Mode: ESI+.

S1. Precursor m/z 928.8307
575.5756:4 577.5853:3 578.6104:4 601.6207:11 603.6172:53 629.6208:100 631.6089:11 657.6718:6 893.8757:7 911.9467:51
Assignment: Ion formula probably C59H110NO6+. Retention 28.3 min.

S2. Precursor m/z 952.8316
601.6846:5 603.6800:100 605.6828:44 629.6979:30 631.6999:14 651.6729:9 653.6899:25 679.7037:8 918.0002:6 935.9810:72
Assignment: Ion formula probably C61H110NO6+. Class: Glycerolipids. (p = 0.79). Retention 28.3 min.

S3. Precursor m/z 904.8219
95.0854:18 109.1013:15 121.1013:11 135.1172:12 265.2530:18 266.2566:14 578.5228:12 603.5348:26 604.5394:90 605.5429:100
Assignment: Composition C57H108NO6+; not identified further. What was isolated is the M+2 isotope of that ion. Retention 28.3 min.

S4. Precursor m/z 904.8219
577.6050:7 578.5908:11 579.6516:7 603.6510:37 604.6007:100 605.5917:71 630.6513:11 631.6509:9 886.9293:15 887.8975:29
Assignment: Ion formula probably C57H108NO6+. What was isolated is the M+2 isotope of that ion. Retention 28.3 min.

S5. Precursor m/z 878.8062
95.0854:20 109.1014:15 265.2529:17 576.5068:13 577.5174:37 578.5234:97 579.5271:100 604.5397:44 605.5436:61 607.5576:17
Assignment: Ion formula probably C55H106NO6+. What was isolated is the M+2 isotope of that ion. Retention 28.4 min.

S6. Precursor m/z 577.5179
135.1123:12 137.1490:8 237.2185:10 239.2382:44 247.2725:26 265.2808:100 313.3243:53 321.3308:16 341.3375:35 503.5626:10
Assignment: Composition C37H69O4+; not identified further. A better scan would help confirm this. Much of the strong signal is not assigned to this ion. Retention 28.4 min.

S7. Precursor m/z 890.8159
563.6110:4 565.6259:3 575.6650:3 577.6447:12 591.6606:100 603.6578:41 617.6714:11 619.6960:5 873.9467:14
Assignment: Ion formula probably C56H108NO6+. Retention 28.4 min.

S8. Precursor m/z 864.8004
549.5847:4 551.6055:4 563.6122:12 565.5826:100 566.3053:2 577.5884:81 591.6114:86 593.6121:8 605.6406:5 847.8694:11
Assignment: Ion formula probably C54H106NO6+. Retention 28.4 min.

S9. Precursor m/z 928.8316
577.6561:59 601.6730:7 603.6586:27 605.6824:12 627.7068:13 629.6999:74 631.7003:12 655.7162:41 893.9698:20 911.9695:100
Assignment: Ion formula probably C59H110NO6+. Retention 28.5 min.

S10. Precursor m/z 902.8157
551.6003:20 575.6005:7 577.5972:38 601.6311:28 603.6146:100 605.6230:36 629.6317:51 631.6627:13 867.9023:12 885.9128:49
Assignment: Composition C57H108NO6+; not identified further. Retention 28.5 min.

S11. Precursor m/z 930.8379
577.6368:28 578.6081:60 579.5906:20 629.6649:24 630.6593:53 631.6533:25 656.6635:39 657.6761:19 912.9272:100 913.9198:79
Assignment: Ion formula probably C59H110NO6+. What was isolated is the M+2 isotope of that ion. Retention 28.5 min.

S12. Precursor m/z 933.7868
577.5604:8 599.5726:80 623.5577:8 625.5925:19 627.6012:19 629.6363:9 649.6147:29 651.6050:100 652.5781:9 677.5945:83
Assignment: Ion formula probably C59H106NaO6+. A better scan would help confirm this. Retention 28.5 min.

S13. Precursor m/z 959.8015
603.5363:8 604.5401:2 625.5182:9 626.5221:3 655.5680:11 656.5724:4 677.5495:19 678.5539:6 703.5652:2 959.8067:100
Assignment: Ion formula probably C61H108NaO6+. Retention 28.5 min.

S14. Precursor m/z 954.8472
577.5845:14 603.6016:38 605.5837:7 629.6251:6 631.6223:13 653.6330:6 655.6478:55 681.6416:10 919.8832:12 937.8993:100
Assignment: Composition C61H112NO6+; not identified further. A better scan would help confirm this. Retention 28.5 min.

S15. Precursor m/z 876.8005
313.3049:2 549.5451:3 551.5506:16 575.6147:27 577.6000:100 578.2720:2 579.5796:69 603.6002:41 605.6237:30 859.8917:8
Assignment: Composition C55H106NO6+; not identified further. A better scan would help confirm this. Retention 28.5 min.

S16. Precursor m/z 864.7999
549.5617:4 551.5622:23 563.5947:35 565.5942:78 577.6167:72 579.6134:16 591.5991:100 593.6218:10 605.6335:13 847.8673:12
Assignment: Ion formula probably C54H106NO6+. A better scan would help confirm this. Retention 28.6 min.

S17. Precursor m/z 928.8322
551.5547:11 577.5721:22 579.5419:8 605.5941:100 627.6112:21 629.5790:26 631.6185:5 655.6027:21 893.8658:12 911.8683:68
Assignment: Ion formula probably C59H110NO6+. Retention 28.6 min.

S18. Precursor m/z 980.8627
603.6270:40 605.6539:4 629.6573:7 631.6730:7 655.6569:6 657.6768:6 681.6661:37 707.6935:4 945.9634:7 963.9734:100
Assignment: Ion formula probably C63H114NO6+. A better scan would help confirm this. Much of the strong signal is not assigned to this ion. Retention 28.6 min.

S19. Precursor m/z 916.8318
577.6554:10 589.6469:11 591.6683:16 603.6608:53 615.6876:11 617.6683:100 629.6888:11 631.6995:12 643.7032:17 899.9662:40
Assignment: Ion formula probably C58H110NO6+. Retention 28.6 min.

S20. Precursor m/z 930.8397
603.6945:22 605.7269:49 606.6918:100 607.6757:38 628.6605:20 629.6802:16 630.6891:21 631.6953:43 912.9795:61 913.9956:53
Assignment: Ion formula probably C59H110NO6+. What was isolated is the M+2 isotope of that ion. Retention 28.6 min.

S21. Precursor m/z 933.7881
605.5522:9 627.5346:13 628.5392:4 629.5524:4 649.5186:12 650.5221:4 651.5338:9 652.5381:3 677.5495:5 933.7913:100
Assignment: Ion formula probably C59H106NaO6+. Retention 28.6 min.

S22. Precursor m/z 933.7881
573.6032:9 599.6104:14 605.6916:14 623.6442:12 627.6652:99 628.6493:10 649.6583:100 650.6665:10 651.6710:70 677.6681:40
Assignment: Ion formula probably C59H106NaO6+. A better scan would help confirm this. Retention 28.6 min.

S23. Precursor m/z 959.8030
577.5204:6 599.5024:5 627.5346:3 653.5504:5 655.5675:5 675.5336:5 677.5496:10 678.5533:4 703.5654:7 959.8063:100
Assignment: Ion formula probably C61H108NaO6+. Retention 28.7 min.

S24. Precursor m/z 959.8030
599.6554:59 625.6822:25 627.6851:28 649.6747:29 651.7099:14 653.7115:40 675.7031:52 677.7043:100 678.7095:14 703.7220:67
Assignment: Composition C61H108NaO6+; not identified further. This ion alone may not settle the call. Retention 28.7 min.

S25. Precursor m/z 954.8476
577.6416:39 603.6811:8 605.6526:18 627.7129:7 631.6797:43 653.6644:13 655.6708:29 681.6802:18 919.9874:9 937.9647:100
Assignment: Composition C61H112NO6+; not identified further. A better scan would help confirm this. Retention 28.7 min.

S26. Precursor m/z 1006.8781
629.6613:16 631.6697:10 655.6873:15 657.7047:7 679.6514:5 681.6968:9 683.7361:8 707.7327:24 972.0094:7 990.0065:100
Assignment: Ion formula probably C65H116NO6+. A better scan would help confirm this. Much of the strong signal is not assigned to this ion. Retention 28.7 min.

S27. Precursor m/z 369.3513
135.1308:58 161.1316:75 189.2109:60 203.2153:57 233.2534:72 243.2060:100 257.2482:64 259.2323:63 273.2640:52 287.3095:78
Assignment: Ion formula probably C27H45+. A better scan would help confirm this. Much of the strong signal is not assigned to this ion. Retention 28.7 min.

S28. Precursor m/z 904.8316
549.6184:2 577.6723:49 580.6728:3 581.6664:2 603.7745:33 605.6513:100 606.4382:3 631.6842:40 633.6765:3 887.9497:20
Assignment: Ion formula probably C57H110NO6+. Retention 28.7 min.

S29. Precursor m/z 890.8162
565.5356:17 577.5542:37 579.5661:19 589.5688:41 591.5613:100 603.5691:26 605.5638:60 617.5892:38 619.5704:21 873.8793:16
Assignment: Ion formula probably C56H108NO6+. A better scan would help confirm this. Retention 28.7 min.

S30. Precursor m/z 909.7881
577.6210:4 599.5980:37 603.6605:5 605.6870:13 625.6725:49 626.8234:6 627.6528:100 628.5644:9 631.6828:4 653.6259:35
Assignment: Composition C57H106NaO6+; not identified further. A better scan would help confirm this. Retention 28.8 min.

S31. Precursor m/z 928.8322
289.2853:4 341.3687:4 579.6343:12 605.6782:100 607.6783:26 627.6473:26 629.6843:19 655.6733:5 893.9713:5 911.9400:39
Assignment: Ion formula probably C59H110NO6+. Retention 28.8 min.

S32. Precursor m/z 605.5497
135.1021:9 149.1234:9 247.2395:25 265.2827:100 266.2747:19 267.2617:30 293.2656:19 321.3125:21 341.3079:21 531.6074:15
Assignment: Ion formula probably C39H73O4+. Retention 28.8 min.

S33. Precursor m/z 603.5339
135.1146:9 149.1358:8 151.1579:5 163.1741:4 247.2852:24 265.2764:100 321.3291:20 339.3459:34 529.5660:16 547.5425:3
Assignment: Ion formula probably C39H71O4+. Much of the strong signal is not assigned to this ion. Retention 28.9 min.

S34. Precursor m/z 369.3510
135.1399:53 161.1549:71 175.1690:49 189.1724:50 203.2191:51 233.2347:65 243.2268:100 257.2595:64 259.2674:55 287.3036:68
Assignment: Ion formula probably C27H45+. A better scan would help confirm this. Much of the strong signal is not assigned to this ion. Retention 28.9 min.

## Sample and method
Organism or sample type: Homo sapiens
Instrument: LTQ Orbitrap Velos
Extract: chloroform/methanol lipid phase (MPLEx)
Time: 72 h
Treatment: Ebola virus infection
Method: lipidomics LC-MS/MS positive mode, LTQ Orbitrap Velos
Material: hepatocarcinoma cell line cells
Title: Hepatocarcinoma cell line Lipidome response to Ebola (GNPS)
Tags: omics, lipidomics, Ebola
